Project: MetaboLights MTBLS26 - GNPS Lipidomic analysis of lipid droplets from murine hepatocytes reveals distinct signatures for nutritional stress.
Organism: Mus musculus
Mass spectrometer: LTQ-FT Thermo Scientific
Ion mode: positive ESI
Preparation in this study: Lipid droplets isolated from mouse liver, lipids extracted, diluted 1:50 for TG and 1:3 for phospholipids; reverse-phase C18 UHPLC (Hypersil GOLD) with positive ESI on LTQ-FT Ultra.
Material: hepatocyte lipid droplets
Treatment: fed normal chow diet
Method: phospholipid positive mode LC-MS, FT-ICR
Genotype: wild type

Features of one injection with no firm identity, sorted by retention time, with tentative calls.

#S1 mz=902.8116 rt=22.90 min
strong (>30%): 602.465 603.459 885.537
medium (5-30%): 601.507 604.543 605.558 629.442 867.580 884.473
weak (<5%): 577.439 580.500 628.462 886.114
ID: Ion formula probably C57H108NO6+. Some main peaks are unassigned, so the spectrum may be mixed.

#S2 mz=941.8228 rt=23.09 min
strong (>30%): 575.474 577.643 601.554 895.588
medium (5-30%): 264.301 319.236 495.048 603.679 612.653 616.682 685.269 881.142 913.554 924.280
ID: Ion formula probably C59H109N2O6+. Another ion of the same compound would help confirm this.
Peaks:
  603.679 C43H87+
  577.643 C39H81N2+
  575.474 C35H63N2O4+

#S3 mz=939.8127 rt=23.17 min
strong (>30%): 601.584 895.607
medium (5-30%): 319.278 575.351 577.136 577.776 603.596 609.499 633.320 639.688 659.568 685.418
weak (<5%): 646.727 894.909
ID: Ion formula probably C59H107N2O6+. Another ion of the same compound would help confirm this.
